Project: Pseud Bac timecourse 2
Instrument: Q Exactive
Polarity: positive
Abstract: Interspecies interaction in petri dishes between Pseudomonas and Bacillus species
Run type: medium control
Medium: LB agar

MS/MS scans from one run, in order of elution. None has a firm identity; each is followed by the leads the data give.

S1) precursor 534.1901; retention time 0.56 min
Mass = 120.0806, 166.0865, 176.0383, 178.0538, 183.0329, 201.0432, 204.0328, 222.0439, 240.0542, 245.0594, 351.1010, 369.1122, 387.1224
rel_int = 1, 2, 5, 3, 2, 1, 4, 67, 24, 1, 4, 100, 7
Formula candidates: C25H32N3O8S+, score 0.10.

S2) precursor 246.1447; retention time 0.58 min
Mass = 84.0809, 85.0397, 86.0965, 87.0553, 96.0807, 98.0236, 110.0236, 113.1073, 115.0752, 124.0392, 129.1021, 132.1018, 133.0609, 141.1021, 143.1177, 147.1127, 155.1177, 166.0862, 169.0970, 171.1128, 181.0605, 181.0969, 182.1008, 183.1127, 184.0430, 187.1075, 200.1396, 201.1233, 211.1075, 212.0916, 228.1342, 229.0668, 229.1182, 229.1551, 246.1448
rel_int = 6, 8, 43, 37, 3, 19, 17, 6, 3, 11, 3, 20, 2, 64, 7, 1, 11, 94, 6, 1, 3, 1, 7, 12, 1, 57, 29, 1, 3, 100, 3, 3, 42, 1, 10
Ion C10H20N3O4+, likely [M+H]+ of C10H19N3O4; structure open. Class: Carboxylic acids and derivatives. Confidence 0.98.
Peak assignments: 84.0809 C5H10N+; 85.0397 C3H5N2O+; 86.0965 C5H12N+; 87.0553 C3H7N2O+; 98.0236 C4H4NO2+; 110.0236 C5H4NO2+; 113.1073 C6H13N2+; 124.0392 C6H6NO2+; 132.1018 C6H14NO2+; 141.1021 C7H13N2O+; 143.1177 C7H15N2O+; 155.1177 C8H15N2O+; 166.0862 C9H12NO2+; 169.0970 C8H13N2O2+; 183.1127 C9H15N2O2+; 187.1075 C8H15N2O3+; 200.1396 C9H18N3O2+; 229.1182 C10H17N2O4+; 246.1448 C10H20N3O4+ precursor
Structure candidates for C10H19N3O4 [M+H]+, most likely first: Asparaginyl-Isoleucine, CCC(C)C(NC(=O)C(N)CC(N)=O)C(=O)O: 0.18; Asn-Leu, CC(C)CC(NC(=O)C(N)CC(N)=O)C(=O)O: 0.04; something else: 0.78

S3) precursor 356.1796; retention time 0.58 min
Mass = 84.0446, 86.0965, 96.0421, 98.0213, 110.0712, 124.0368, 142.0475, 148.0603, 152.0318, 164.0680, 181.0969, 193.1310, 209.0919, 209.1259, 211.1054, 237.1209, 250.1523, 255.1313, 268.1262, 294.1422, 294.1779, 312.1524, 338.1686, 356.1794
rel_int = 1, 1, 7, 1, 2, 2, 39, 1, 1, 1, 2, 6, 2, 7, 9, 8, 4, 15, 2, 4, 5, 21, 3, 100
Best ion formula, uncertain: C14H27N3NaO6+. Confidence 0.51.
Peak assignments: 96.0421 C3H7NNaO+; 110.0712 C5H8N3+; 124.0368 C4H7NNaO2+; 142.0475 C4H9NNaO3+; 181.0969 C9H13N2O2+; 193.1310 C9H18N2NaO+; 209.1259 C9H18N2NaO2+; 211.1054 C8H16N2NaO3+; 237.1209 C10H18N2NaO3+; 250.1523 C11H21N3NaO2+; 255.1313 C10H20N2NaO4+; 268.1262 C10H19N3NaO4+; 294.1422 C12H21N3NaO4+; 294.1779 C13H25N3NaO3+; 312.1524 C12H23N3NaO5+; 338.1686 C14H25N3NaO5+; 356.1794 C14H27N3NaO6+ precursor
